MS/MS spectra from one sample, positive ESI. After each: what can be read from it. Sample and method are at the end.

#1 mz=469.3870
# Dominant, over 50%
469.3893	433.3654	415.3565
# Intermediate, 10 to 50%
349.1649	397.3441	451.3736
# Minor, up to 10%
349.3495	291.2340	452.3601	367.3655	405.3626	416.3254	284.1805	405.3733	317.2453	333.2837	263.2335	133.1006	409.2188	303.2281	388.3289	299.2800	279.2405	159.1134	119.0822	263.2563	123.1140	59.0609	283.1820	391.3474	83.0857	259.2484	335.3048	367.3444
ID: Precursor loses H2O to 451.3736, 2 H2O to 433.3654. Retention 1.4 min.

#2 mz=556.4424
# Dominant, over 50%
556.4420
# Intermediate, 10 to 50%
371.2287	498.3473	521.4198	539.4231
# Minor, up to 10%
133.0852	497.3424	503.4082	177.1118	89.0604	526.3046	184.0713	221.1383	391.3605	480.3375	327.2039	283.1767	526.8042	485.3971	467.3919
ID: Ion formula C28H62NO9+; adduct and structure open. A better scan would help confirm this. Retention 1.5 min.

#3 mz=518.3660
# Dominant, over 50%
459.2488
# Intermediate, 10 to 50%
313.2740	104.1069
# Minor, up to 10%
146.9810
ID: Best ion formula, uncertain: C27H52NO8+. A better scan would help confirm this. Retention 1.5 min.

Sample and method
Study design: Macrophages from wild type and RAGE knockout mice were left untreated or exposed to BSA control, palmitate plus oleate, or conditioned media from adipocytes treated with BSA or palmitate plus oleate. The study examines how fatty acids and genotype affect macrophage lipid levels, with 4 replicates per group.
Sample metadata: run type: pooled QC; method: QTOF positive mode
Dataset: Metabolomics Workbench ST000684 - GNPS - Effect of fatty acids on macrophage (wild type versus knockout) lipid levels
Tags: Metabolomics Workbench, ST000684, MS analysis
